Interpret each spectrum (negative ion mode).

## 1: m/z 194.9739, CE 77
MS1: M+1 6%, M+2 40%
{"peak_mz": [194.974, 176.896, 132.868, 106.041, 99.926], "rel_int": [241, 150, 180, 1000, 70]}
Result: Reads as inorganic or metal-containing ion. This scan alone may not settle the call. Estimated probability 0.78. Retention 1154 s.

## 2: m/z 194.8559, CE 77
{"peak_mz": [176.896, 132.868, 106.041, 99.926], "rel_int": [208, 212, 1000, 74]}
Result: Reads as inorganic or metal-containing ion. This scan alone may not settle the call. Estimated probability 0.78. The spectrum may be mixed. Retention 1157 s.

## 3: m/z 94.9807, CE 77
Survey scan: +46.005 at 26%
{"peak_mz": [94.981, 76.970, 68.015, 50.004, 41.999], "rel_int": [387, 1000, 81, 62, 52], "label": ["precursor", "CHO2S- (loss of H2O)", "", "", ""]}
Result: Ion formula CH3O3S-; adduct and structure open. This scan alone may not settle the call. Estimated probability 0.92. Retention 1158 s.
Ranked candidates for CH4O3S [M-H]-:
  0.07 C=S(=O)(O)O
  0.06 Methanesulfonic acid, CS(=O)(=O)O
  0.03 hydroxymethanesulfinic acid, O=S(O)CO
  0.84 none of these

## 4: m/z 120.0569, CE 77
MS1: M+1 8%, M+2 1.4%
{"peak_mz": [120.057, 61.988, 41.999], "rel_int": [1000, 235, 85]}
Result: Ion formula C6H6N3-; adduct and structure open. This scan alone may not settle the call. Retention 1155 s.

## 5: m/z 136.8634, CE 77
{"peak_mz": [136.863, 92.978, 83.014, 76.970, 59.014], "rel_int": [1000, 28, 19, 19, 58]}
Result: Reads as inorganic or metal-containing ion. This scan alone may not settle the call. Estimated probability 0.78. The spectrum may be mixed. Retention 1157 s.

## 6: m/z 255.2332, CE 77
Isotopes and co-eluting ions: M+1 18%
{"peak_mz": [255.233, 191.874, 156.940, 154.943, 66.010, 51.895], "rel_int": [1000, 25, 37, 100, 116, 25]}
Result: Tentative composition C16H31O2-. Retention 1156 s.

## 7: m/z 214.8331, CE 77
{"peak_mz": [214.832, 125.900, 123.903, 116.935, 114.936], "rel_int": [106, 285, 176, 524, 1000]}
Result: Reads as inorganic or metal-containing ion. Estimated probability 0.80. Retention 1153 s.

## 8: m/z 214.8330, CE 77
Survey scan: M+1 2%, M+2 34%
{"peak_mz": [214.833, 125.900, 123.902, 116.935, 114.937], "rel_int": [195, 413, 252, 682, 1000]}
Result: Reads as inorganic or metal-containing ion. Estimated probability 0.80. Retention 1157 s.

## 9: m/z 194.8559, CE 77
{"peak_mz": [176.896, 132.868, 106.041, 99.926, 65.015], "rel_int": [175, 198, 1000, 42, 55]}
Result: Reads as inorganic or metal-containing ion. This scan alone may not settle the call. Estimated probability 0.78. The spectrum may be mixed. Retention 1153 s.

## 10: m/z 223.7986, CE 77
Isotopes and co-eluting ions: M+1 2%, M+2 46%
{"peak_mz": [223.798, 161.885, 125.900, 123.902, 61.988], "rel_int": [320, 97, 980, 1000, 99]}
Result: Reads as inorganic or metal-containing ion. Estimated probability 0.80. Retention 1156 s.

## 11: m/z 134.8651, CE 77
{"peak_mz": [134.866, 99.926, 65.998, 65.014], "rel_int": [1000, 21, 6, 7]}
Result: Reads as inorganic or metal-containing ion. This scan alone may not settle the call. Estimated probability 0.78. Retention 1158 s.

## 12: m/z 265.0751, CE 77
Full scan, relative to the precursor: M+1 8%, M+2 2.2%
{"peak_mz": [153.057, 96.961, 94.924, 85.030, 59.014, 56.947], "rel_int": [44, 155, 48, 70, 1000, 50], "label": ["", "HO4S- (loss of C10H16O2)", "", "C4H5O2- (loss of C6H12O4S)", "C2H3O2-", ""]}
Result: Tentative composition C10H17O6S-. This scan alone may not settle the call. Estimated probability 0.87. Retention 1159 s.

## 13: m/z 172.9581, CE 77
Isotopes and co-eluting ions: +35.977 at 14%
{"peak_mz": [172.959, 154.948, 136.937, 132.057, 94.981, 76.970, 41.015], "rel_int": [78, 1000, 43, 86, 47, 317, 52], "label": ["precursor", "C2H3O4S2- (loss of H2O)", "C2HO3S2- (loss of 2 H2O)", "", "CH3O3S- (loss of CH2O2S)", "CHO2S- (loss of CH4O3S)", ""]}
Result: Tentative composition C2H5O5S2-. This scan alone may not settle the call. Estimated probability 0.84. Retention 1156 s.

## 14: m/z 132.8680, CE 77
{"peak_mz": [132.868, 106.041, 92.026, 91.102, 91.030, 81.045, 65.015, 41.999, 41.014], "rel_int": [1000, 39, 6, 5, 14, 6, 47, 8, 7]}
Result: No confident formula. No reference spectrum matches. Retention 1154 s.

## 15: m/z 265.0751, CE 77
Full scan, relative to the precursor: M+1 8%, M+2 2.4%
{"peak_mz": [226.235, 155.864, 96.960, 94.913, 59.014, 56.971, 54.944], "rel_int": [52, 47, 177, 42, 1000, 42, 49], "label": ["", "", "HO4S- (loss of C10H16O2)", "", "C2H3O2-", "", ""]}
Result: Tentative composition C10H17O6S-. This scan alone may not settle the call. Estimated probability 0.87. Retention 1155 s.

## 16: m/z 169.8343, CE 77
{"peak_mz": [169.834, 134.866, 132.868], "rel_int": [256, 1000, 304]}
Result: Reads as inorganic or metal-containing ion. This scan alone may not settle the call. Estimated probability 0.78. Retention 1153 s.

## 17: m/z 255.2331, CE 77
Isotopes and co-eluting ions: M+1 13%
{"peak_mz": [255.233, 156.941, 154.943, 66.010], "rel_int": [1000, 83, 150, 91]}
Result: Tentative composition C16H31O2-. Retention 1153 s.

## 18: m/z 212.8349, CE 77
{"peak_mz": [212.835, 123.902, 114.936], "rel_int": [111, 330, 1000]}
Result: Reads as inorganic or metal-containing ion. Estimated probability 0.65. Retention 1153 s.

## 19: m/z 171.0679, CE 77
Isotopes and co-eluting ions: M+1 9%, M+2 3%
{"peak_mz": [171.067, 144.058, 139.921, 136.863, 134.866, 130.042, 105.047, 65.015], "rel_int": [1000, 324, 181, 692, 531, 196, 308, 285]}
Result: Ion formula C9H7N4-; adduct and structure open. This scan alone may not settle the call. Retention 1154 s.

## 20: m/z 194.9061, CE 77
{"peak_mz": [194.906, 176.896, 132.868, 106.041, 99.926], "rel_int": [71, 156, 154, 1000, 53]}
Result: Reads as inorganic or metal-containing ion. Estimated probability 0.80. The spectrum may be mixed. Retention 1156 s.

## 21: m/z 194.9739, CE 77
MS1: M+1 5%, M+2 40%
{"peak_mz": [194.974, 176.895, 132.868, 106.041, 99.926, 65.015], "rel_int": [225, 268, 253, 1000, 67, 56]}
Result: Reads as inorganic or metal-containing ion. This scan alone may not settle the call. Estimated probability 0.78. Retention 1158 s.

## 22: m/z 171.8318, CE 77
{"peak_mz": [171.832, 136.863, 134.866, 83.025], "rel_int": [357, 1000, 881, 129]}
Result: Reads as inorganic or metal-containing ion. This scan alone may not settle the call. Estimated probability 0.78. Retention 1156 s.

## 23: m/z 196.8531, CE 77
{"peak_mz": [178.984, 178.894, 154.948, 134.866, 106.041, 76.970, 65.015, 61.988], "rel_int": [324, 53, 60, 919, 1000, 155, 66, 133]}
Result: Reads as inorganic or metal-containing ion. Estimated probability 0.80. The spectrum may be mixed. Retention 1156 s.

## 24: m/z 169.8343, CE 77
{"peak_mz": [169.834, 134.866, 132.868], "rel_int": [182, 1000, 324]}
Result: Reads as inorganic or metal-containing ion. This scan alone may not settle the call. Estimated probability 0.78. Retention 1156 s.

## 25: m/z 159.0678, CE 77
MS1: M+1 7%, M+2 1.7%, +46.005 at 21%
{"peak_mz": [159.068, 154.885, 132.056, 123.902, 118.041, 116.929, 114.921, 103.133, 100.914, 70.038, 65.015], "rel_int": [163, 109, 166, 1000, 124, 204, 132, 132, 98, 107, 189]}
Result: Tentative composition C8H7N4-. This scan alone may not settle the call. Much of the strong signal is not assigned to this ion. Retention 1154 s.

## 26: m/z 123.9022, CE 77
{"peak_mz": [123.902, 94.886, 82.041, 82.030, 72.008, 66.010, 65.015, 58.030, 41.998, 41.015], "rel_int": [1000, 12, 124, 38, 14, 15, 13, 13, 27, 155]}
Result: No confident formula. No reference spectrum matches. Retention 1156 s.

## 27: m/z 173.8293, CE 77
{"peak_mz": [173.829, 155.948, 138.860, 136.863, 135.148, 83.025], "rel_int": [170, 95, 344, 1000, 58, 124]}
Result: Reads as inorganic or metal-containing ion. Estimated probability 0.80. Retention 1156 s.

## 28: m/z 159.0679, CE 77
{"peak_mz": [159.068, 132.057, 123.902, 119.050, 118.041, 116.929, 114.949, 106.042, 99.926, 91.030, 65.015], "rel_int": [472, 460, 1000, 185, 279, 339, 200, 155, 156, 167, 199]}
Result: Tentative composition C8H7N4-. The spectrum may be mixed. Retention 1158 s.

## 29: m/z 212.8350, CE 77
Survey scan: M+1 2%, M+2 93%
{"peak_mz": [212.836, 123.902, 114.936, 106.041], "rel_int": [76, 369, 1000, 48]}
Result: Reads as inorganic or metal-containing ion. Estimated probability 0.80. Retention 1157 s.

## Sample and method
MS platform: Thermo Orbitrap Exploris 240
Run type: blank
Run details: material: Bacterial cells
Dataset: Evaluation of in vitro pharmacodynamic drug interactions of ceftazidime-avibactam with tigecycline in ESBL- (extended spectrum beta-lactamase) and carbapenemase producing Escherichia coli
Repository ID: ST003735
